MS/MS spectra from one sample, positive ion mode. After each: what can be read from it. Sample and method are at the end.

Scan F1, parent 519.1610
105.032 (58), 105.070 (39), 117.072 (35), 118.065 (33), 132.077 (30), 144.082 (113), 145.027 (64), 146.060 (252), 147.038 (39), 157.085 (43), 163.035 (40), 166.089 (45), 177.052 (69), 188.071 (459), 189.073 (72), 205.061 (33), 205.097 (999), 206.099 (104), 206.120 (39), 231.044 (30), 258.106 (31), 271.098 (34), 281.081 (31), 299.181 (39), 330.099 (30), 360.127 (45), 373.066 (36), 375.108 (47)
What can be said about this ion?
Ion formula probably C24H27N2O11+. Eluted at 1.3 min.
Peak assignments: 375.108: C19H19O8+ loss of C5H8N2O3; 360.127: C15H22NO9+ loss of C9H5NO2; 205.097: C11H13N2O2+; 188.071: C11H10NO2+; 163.035: C4H7N2O5+; 146.060: C9H8NO+; 145.027: C9H5O2+

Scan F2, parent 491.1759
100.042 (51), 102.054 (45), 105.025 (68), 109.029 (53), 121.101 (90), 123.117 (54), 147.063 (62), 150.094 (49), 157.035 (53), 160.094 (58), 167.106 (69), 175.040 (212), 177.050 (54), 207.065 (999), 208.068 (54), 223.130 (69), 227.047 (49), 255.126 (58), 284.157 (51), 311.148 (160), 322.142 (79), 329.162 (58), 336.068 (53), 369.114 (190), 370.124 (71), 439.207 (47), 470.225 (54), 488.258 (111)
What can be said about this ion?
Ion formula probably C21H31O13+. Eluted at 1.9 min.
Peak assignments: 311.148: C16H23O6+ loss of C5H8O7; 207.065: C11H11O4+; 167.106: C10H15O2+; 157.035: C3H9O7+; 123.117: C9H15+; 121.101: C9H13+; 109.029: C6H5O2+

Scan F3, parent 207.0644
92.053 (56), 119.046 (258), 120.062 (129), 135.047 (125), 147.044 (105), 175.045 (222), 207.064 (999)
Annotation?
Ion formula probably C11H11O4+. Eluted at 1.9 min.

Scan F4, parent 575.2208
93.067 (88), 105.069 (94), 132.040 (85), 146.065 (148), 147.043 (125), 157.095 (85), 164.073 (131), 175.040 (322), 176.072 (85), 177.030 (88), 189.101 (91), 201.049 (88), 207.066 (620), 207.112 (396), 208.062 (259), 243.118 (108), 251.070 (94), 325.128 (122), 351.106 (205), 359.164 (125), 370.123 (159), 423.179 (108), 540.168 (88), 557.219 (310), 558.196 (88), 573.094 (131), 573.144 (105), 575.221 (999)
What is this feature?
Precursor loses NH3 to 558.196. Eluted at 2.1 min.

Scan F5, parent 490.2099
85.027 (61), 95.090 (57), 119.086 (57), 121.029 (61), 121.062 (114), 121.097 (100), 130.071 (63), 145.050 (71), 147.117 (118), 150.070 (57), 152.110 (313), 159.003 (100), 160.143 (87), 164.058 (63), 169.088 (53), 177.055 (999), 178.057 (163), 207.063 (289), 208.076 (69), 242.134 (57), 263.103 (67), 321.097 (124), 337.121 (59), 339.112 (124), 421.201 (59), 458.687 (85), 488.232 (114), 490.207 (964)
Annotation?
By mass alone: 160.143 C7H18N3O+, 147.117 C11H15+, 119.086 C9H11+. Eluted at 2.2 min.

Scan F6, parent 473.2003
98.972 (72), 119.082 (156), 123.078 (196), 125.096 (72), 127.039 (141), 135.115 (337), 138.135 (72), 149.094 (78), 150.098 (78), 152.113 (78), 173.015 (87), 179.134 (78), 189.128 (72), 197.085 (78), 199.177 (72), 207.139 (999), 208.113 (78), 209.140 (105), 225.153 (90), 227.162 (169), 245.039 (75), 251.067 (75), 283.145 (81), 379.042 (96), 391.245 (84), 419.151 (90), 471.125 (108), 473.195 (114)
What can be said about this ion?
Ion formula probably C22H33O11+. A better scan would help confirm this. Eluted at 2.3 min.
Peak assignments: 473.195: C22H33O11+ (precursor); 207.139: C13H19O2+; 189.128: C13H17O+; 127.039: C6H7O3+; 125.096: C8H13O+

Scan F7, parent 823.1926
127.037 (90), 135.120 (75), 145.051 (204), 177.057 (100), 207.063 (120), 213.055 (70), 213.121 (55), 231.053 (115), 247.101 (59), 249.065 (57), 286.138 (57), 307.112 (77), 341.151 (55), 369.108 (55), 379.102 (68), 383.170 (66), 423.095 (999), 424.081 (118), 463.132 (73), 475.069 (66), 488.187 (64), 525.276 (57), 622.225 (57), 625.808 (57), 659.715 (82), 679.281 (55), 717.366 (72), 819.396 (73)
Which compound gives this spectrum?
Composition C34H40NaO22+; not identified further. A better scan would help confirm this. Eluted at 2.5 min.
Peak assignments: 423.095: C12H23O16+; 383.170: C19H27O8+; 369.108: C22H18NaO4+; 307.112: C23H15O+; 213.055: C13H9O3+; 207.063: C9H12NaO4+; 127.037: C4H8NaO3+

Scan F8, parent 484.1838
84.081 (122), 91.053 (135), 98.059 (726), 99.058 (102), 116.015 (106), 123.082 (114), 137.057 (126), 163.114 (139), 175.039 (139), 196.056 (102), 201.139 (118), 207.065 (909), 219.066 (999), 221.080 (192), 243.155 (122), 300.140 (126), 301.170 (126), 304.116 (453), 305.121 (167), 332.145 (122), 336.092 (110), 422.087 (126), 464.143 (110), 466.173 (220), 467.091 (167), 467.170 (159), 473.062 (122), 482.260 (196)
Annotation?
Precursor loses H2O to 466.173. By mass alone: 84.081 C5H10N+. Ranked ion formulas (unconfirmed): C26H25F3N3O3+, score 0.09. Eluted at 2.5 min.

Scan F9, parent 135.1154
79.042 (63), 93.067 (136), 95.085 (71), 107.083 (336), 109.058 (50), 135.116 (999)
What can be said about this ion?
Precursor loses C2H4 to 107.083. By mass alone: 95.085 C7H11+. Eluted at 2.7 min.

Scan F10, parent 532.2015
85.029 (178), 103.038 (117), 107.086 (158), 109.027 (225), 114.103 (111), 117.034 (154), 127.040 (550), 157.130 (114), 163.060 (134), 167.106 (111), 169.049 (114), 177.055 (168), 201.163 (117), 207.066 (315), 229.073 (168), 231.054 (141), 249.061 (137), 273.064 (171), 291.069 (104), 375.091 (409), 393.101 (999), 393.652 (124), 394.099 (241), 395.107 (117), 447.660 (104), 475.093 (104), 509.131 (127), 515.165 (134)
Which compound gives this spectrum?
Ion formula probably C23H34NO13+. Another ion of the same compound would help confirm this. Eluted at 3.1 min.
Peak assignments: 394.099: C14H20NO12+ loss of C9H14O; 393.101: C15H21O12+ loss of C8H13NO; 375.091: C15H19O11+ loss of C8H15NO2; 273.064: C14H11NO5+•; 249.061: C9H13O8+; 231.054: C12H9NO4+•; 229.073: C13H11NO3+•; 207.066: C11H11O4+; 201.163: C15H21+; 177.055: C10H9O3+; 169.049: C8H9O4+; 167.106: C10H15O2+; 163.060: C6H11O5+; 127.040: C6H7O3+; 117.034: C8H5O+; 109.027: C6H5O2+; 107.086: C8H11+; 103.038: C4H7O3+; 85.029: C4H5O2+

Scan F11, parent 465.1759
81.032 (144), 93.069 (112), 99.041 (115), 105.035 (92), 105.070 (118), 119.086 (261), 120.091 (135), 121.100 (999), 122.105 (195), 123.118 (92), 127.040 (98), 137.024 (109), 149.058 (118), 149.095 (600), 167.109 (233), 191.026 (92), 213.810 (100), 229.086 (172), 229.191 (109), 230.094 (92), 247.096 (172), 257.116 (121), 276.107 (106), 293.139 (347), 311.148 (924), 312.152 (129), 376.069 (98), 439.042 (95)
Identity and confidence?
C23H29O10+; most likely C23H28O10 as [M+H]+. No structure assigned. Class: Saccharolipids. Eluted at 3.3 min.
Peak assignments: 311.148: C16H23O6+ loss of C7H6O4; 293.139: C16H21O5+ loss of C7H8O5; 257.116: C16H17O3+; 247.096: C14H15O4+; 229.086: C14H13O3+; 149.095: C10H13O+; 137.024: C7H5O3+; 123.118: C9H15+; 121.100: C9H13+; 119.086: C9H11+; 105.070: C8H9+; 93.069: C7H9+
Ranked candidates for C23H30O11 [M+H-H2O]+: CC(C)(O)C1CC=C(C(=O)OCC2OC(Oc3ccc(C(=O)O)cc3O)C(O)C(O)C2O)CC1 (in silico), p=0.08; CC(C)(O)C1CC=C(C(=O)OCC2OC(Oc3ccc(O)c(C(=O)O)c3)C(O)C(O)C2O)CC1 (in silico), p=0.03; something else, p=0.89

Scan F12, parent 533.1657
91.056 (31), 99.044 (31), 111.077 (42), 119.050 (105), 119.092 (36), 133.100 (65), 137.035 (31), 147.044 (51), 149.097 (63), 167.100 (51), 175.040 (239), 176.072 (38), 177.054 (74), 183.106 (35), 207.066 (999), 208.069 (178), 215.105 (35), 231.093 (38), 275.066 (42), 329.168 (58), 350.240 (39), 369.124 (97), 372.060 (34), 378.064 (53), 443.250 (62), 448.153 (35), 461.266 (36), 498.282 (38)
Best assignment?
Ion formula probably C26H29O12+. Eluted at 3.3 min.
Peak assignments: 207.066: C11H11O4+; 177.054: C10H9O3+; 149.097: C10H13O+; 147.044: C9H7O2+; 133.100: C10H13+; 119.050: C8H7O+

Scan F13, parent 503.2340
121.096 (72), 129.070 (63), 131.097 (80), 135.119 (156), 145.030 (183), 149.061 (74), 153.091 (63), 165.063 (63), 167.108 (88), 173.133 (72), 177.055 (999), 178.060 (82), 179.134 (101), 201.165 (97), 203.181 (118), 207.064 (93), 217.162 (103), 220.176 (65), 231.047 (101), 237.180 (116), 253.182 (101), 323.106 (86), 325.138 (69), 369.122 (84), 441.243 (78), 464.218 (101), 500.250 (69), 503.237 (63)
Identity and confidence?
By mass alone: 173.133 C13H17+, 129.070 C10H9+, 121.096 C4H13N2O2+. Eluted at 3.4 min.

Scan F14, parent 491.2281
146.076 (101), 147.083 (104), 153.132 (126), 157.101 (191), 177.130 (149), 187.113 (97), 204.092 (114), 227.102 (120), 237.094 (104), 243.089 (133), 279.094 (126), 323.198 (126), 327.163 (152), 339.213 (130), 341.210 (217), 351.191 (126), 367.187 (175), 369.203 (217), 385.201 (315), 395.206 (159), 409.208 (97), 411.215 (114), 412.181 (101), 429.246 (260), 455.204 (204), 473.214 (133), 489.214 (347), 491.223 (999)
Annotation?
Ion formula probably C26H35O9+. Eluted at 4.4 min.

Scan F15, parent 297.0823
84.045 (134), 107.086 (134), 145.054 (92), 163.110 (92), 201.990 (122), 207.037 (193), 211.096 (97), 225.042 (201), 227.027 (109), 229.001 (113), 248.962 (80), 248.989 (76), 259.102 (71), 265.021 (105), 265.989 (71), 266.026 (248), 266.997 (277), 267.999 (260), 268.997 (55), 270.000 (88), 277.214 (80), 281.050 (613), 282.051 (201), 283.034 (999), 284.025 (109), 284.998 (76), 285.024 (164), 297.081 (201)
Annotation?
By mass alone: 84.045 C4H6NO+. Eluted at 6.6 min.

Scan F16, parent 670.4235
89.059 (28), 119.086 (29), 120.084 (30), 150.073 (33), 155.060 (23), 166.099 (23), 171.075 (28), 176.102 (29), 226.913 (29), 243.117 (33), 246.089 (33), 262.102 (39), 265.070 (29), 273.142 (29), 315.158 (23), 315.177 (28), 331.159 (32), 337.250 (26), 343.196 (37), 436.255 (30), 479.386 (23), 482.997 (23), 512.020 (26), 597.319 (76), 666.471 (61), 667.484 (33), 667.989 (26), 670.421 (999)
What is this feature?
By mass alone: 119.086 C9H11+, 89.059 C4H9O2+. Possible markers: 89.059 (polyethylene glycol unit). Eluted at 7.8 min.

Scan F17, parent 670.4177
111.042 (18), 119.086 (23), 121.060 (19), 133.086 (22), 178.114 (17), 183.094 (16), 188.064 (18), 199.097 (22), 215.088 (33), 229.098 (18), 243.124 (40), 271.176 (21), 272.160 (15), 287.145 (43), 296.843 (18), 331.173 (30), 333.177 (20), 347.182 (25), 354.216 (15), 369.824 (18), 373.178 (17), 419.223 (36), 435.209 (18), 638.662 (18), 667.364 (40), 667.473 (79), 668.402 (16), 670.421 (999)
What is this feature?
By mass alone: 119.086 C9H11+. Eluted at 11.0 min.

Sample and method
Organism or sample type: Citrus sinensis
Mass spectrometer: maXis 4G
Study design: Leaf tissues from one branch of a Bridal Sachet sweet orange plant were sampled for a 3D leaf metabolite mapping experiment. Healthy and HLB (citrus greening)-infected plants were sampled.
Extract: ethanol (100%)
Material: leaf
Title: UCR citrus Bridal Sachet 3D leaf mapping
Keywords: citrus, orange, HLB, greening, leaf
